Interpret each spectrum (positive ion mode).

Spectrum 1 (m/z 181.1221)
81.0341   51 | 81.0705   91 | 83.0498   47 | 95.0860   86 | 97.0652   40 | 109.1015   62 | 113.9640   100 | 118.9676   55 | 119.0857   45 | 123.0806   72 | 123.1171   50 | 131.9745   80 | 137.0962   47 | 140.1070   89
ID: Small ions: 140.1070 C8H14NO+, 137.0962 C9H13O+, 123.1171 C9H15+, 123.0806 C8H11O+, 119.0857 C9H11+, 109.1015 C8H13+, 97.0652 C6H9O+, 95.0860 C7H11+, 83.0498 C5H7O+, 81.0705 C6H9+, 81.0341 C5H5O+. Retention time: 597 s.

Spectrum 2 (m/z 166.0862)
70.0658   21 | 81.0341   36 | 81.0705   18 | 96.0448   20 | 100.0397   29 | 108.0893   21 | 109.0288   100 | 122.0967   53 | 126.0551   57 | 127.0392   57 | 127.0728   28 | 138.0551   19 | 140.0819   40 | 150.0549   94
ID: Best ion formula, uncertain: C9H12NO2+. Retention time: 588 s.
Peak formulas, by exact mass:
150.0549 C8H8NO2+
138.0551 C7H8NO2+
126.0551 C6H8NO2+
122.0967 C8H12N+
109.0288 C6H5O2+
100.0397 C4H6NO2+
96.0448 C5H6NO+
81.0705 C6H9+
81.0341 C5H5O+
70.0658 C4H8N+

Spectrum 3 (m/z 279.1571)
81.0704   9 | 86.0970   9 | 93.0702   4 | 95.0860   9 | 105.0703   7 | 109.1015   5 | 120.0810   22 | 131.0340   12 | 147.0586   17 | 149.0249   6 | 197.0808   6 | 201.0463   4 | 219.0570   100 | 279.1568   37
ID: Small ions: 120.0810 C8H10N+, 95.0860 C7H11+, 86.0970 C5H12N+, 81.0704 C6H9+. Possible markers: 120.0810 (phenylalanine immonium). Retention time: 573 s.

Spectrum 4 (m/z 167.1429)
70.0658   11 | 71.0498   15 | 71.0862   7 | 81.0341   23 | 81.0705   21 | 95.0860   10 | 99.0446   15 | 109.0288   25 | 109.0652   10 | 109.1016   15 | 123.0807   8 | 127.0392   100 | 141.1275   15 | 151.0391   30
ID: Small ions: 141.1275 C9H17O+, 123.0807 C8H11O+, 109.1016 C8H13+, 109.0652 C7H9O+, 95.0860 C7H11+, 81.0705 C6H9+, 81.0341 C5H5O+, 71.0862 C5H11+, 71.0498 C4H7O+. Retention time: 583 s.

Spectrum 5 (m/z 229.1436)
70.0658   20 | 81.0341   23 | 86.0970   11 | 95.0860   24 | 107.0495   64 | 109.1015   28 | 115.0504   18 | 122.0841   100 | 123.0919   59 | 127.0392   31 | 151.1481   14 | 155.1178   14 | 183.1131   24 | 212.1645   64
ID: Small ions: 155.1178 C8H15N2O+, 151.1481 C11H19+, 127.0392 C6H7O3+, 123.0919 C7H11N2+, 109.1015 C8H13+, 95.0860 C7H11+, 86.0970 C5H12N+, 81.0341 C5H5O+, 70.0658 C4H8N+. Possible markers: 70.0658 (proline immonium). Retention time: 580 s.

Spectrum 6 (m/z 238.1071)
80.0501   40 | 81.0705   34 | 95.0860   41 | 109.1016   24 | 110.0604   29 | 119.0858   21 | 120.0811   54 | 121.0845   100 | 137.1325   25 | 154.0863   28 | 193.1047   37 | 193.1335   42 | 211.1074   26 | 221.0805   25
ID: Best ion formula, uncertain: C12H16NO4+. Retention time: 580 s.
Peak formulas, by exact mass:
221.0805 C12H13O4+
154.0863 C8H12NO2+
120.0811 C8H10N+
119.0858 C9H11+
110.0604 C6H8NO+
109.1016 C8H13+
95.0860 C7H11+
81.0705 C6H9+
80.0501 C5H6N+

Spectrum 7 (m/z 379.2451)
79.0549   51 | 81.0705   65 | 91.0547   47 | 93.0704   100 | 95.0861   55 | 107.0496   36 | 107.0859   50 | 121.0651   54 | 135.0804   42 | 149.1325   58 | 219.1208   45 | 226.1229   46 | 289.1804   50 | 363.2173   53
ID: Small ions: 149.1325 C11H17+, 135.0804 C9H11O+, 121.0651 C8H9O+, 107.0859 C8H11+, 107.0496 C7H7O+, 95.0861 C7H11+, 93.0704 C7H9+, 91.0547 C7H7+, 81.0705 C6H9+, 79.0549 C6H7+. Possible markers: 91.0547 (benzyl or tropylium). Retention time: 600 s.

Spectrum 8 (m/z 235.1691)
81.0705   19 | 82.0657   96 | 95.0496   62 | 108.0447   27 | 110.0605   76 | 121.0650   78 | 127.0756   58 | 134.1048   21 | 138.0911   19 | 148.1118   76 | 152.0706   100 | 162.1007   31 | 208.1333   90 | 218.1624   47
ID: Likely formula C15H22O2 ([M+H]+, ion C15H23O2+). Some main peaks are unassigned, so the spectrum may be mixed. Retention time: 593 s.

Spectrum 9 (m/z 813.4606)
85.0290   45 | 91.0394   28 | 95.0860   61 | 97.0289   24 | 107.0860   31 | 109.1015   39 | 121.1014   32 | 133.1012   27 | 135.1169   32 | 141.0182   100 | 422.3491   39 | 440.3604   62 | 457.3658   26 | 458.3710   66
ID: Small ions: 135.1169 C10H15+, 133.1012 C10H13+, 121.1014 C9H13+, 109.1015 C8H13+, 107.0860 C8H11+, 97.0289 C5H5O2+, 95.0860 C7H11+, 91.0394 C3H7O3+, 85.0290 C4H5O2+. Retention time: 584 s.

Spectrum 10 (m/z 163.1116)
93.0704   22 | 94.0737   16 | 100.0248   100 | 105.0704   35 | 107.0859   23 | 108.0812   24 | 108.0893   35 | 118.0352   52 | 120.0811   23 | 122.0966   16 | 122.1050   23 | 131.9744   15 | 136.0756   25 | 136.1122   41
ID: Small ions: 122.0966 C8H12N+, 120.0811 C8H10N+, 108.0812 C7H10N+, 107.0859 C8H11+, 105.0704 C8H9+, 93.0704 C7H9+. Possible markers: 120.0811 (phenylalanine immonium). Retention time: 595 s.

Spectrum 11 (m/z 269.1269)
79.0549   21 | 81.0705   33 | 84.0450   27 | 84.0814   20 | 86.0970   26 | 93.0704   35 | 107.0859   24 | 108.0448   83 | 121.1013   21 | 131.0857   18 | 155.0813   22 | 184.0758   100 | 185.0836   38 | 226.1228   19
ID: Losses from the precursor: HNCO to 226.1228. Small ions: 131.0857 C10H11+, 121.1013 C9H13+, 108.0448 C6H6NO+, 107.0859 C8H11+, 93.0704 C7H9+, 86.0970 C5H12N+, 84.0814 C5H10N+, 84.0450 C4H6NO+, 81.0705 C6H9+, 79.0549 C6H7+. Possible markers: 84.0814 (lysine or pipecolate immonium), 84.0450 (glutamate or glutamine fragment). Retention time: 593 s.

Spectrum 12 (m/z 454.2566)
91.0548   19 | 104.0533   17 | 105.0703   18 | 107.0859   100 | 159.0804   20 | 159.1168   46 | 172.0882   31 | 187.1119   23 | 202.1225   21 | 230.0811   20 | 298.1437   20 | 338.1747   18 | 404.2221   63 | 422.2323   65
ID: Best ion formula, uncertain: C27H36NO5+. Another ion of the same compound would help confirm this. Retention time: 572 s.
Peak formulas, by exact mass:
422.2323 C26H32NO4+
404.2221 C26H30NO3+
338.1747 C21H24NO3+
298.1437 C18H20NO3+
230.0811 C13H12NO3+
202.1225 C13H16NO+
187.1119 C13H15O+
172.0882 C12H12O+•
159.1168 C12H15+
159.0804 C11H11O+
107.0859 C8H11+
105.0703 C8H9+
91.0548 C7H7+

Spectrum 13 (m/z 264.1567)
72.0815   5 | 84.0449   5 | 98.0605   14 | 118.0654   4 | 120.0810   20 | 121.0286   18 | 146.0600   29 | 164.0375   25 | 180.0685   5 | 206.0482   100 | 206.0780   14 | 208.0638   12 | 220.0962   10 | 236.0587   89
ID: Small ions: 98.0605 C5H8NO+, 84.0449 C4H6NO+. Retention time: 586 s.

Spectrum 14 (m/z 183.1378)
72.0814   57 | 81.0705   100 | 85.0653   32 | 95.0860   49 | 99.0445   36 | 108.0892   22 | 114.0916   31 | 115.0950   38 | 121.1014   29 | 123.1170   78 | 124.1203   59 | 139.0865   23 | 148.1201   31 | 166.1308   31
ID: Likely formula C11H18O2 ([M+H]+, ion C11H19O2+). Retention time: 570 s.
Peak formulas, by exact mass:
123.1170 C9H15+
121.1014 C9H13+
99.0445 C5H7O2+
95.0860 C7H11+
85.0653 C5H9O+
81.0705 C6H9+

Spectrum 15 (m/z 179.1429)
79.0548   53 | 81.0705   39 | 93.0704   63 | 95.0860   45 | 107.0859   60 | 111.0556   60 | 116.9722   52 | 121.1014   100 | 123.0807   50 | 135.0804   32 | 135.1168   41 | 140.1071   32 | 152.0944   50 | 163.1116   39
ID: Losses from the precursor: C4H8 to 123.0807. Small ions: 135.1168 C10H15+, 135.0804 C9H11O+, 123.0807 C8H11O+, 121.1014 C9H13+, 107.0859 C8H11+, 95.0860 C7H11+, 93.0704 C7H9+, 81.0705 C6H9+, 79.0548 C6H7+. Retention time: 574 s.

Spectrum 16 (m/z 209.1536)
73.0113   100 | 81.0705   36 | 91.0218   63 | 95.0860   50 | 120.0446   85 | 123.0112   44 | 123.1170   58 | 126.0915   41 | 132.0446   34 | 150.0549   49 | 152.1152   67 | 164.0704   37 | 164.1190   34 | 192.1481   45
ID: Small ions: 123.1170 C9H15+, 95.0860 C7H11+, 81.0705 C6H9+. Retention time: 594 s.

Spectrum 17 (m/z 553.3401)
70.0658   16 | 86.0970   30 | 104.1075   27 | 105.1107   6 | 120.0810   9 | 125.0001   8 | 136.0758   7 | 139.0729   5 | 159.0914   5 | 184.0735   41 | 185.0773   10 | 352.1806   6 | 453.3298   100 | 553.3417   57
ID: Small ions: 159.0914 C10H11N2+, 136.0758 C8H10NO+, 120.0810 C8H10N+, 104.1075 C5H14NO+, 86.0970 C5H12N+, 70.0658 C4H8N+. Possible markers: 104.1075 (choline), 70.0658 (proline immonium). Retention time: 591 s.

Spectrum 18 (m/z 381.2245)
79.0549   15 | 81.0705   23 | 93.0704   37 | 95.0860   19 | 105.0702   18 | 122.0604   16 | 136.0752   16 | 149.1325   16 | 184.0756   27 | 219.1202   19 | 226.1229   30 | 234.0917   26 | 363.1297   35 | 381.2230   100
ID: Small ions: 149.1325 C11H17+, 122.0604 C7H8NO+, 105.0702 C8H9+, 95.0860 C7H11+, 93.0704 C7H9+, 81.0705 C6H9+, 79.0549 C6H7+. Retention time: 596 s.

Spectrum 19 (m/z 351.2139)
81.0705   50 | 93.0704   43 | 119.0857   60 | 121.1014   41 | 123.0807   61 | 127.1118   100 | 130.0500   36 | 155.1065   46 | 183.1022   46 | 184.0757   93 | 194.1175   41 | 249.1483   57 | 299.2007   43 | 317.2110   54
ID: Small ions: 130.0500 C5H8NO3+, 127.1118 C8H15O+, 123.0807 C8H11O+, 121.1014 C9H13+, 119.0857 C9H11+, 93.0704 C7H9+, 81.0705 C6H9+. Retention time: 587 s.

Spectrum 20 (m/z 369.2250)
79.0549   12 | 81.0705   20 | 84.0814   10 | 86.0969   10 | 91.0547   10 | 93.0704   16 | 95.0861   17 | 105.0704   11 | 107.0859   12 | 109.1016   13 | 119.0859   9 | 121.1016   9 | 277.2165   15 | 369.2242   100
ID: Small ions: 121.1016 C9H13+, 119.0859 C9H11+, 109.1016 C8H13+, 107.0859 C8H11+, 105.0704 C8H9+, 95.0861 C7H11+, 93.0704 C7H9+, 91.0547 C7H7+, 86.0969 C5H12N+, 84.0814 C5H10N+, 81.0705 C6H9+, 79.0549 C6H7+. Possible markers: 91.0547 (benzyl or tropylium), 86.0969 (leucine or isoleucine immonium), 84.0814 (lysine or pipecolate immonium). Retention time: 577 s.

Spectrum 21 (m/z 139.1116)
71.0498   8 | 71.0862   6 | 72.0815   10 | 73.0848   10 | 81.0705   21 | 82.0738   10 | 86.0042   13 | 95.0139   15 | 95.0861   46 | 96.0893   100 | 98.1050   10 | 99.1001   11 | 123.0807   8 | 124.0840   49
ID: The ion is C9H15O+. This scan alone may not settle the call. Some main peaks are unassigned, so the spectrum may be mixed. Retention time: 578 s.

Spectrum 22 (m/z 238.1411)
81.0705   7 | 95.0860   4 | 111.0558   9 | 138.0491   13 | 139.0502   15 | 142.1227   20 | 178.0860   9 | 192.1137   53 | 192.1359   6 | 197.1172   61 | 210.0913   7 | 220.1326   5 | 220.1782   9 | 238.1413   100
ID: Small ions: 142.1227 C8H16NO+, 95.0860 C7H11+, 81.0705 C6H9+. Retention time: 598 s.

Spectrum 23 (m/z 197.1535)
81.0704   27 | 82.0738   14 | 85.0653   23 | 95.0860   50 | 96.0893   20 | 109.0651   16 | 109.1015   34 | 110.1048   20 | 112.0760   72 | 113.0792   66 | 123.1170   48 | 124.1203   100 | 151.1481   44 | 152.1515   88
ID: Losses from the precursor: CH2O2 to 151.1481. Small ions: 151.1481 C11H19+, 123.1170 C9H15+, 109.1015 C8H13+, 109.0651 C7H9O+, 95.0860 C7H11+, 85.0653 C5H9O+, 81.0704 C6H9+. Retention time: 572 s.

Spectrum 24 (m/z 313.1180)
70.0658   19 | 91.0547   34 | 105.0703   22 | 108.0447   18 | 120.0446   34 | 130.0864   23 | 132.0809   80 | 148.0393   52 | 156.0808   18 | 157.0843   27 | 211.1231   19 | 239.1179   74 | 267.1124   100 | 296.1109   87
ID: Likely formula C17H16N2O4 ([M+H]+, ion C17H17N2O4+). Retention time: 590 s.
Peak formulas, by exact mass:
267.1124 C16H15N2O2+
239.1179 C15H15N2O+
211.1231 C14H15N2+
156.0808 C11H10N+
148.0393 C8H6NO2+
132.0809 C9H10N+
120.0446 C7H6NO+
108.0447 C6H6NO+
105.0703 C8H9+
91.0547 C7H7+
70.0658 C4H8N+

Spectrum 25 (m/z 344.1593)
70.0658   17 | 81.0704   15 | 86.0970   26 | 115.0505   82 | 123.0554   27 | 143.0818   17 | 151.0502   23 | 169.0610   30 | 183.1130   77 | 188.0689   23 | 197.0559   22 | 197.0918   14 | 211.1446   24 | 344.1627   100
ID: Small ions: 169.0610 C7H9N2O3+, 143.0818 C6H11N2O2+, 123.0554 C6H7N2O+, 115.0505 C4H7N2O2+, 86.0970 C5H12N+, 81.0704 C6H9+, 70.0658 C4H8N+. Possible markers: 70.0658 (proline immonium). Retention time: 600 s.

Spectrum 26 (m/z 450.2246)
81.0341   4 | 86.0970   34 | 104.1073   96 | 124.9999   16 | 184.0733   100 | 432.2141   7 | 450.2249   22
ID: Formula candidates: C20H37NO8P+ (100% of fragment height); C25H33NNaO5+ (97% of fragment height). The first would be C20H36NO8P as [M+H]+. Assuming C20H37NO8P+: peaks explained: 432.2141 C20H35NO7P+, 184.0733 C5H15NO4P+, 124.9999 C2H6O4P+, 104.1073 C5H14NO+, 86.0970 C5H12N+. Retention time: 570 s.

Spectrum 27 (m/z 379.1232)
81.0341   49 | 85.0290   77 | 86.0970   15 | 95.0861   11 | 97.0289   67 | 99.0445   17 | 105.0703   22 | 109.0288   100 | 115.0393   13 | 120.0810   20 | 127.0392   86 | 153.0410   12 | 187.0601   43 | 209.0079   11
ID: Small ions: 127.0392 C6H7O3+, 120.0810 C8H10N+, 115.0393 C5H7O3+, 109.0288 C6H5O2+, 105.0703 C8H9+, 99.0445 C5H7O2+, 97.0289 C5H5O2+, 95.0861 C7H11+, 86.0970 C5H12N+, 85.0290 C4H5O2+, 81.0341 C5H5O+. Possible markers: 120.0810 (phenylalanine immonium). Retention time: 581 s.

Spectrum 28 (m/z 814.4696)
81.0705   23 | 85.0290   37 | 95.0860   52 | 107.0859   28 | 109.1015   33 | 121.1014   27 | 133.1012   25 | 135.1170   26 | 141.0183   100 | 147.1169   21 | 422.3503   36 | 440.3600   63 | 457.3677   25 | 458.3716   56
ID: Small ions: 147.1169 C11H15+, 135.1170 C10H15+, 133.1012 C10H13+, 121.1014 C9H13+, 109.1015 C8H13+, 107.0859 C8H11+, 95.0860 C7H11+, 85.0290 C4H5O2+, 81.0705 C6H9+. Retention time: 575 s.

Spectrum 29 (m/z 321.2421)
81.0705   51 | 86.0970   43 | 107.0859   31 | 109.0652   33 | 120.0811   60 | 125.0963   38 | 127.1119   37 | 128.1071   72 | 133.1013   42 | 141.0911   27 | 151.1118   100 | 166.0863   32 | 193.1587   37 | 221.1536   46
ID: Small ions: 151.1118 C10H15O+, 141.0911 C8H13O2+, 133.1013 C10H13+, 128.1071 C7H14NO+, 127.1119 C8H15O+, 125.0963 C8H13O+, 120.0811 C8H10N+, 109.0652 C7H9O+, 107.0859 C8H11+, 86.0970 C5H12N+, 81.0705 C6H9+. Possible markers: 120.0811 (phenylalanine immonium), 86.0970 (leucine or isoleucine immonium). Retention time: 600 s.

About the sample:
Acquired on: Q Exactive
Sample: medium: SY; extract: methanol; run type: medium control
Study: Comparative genomics metabolomics analysis of Streptomyces species
Repository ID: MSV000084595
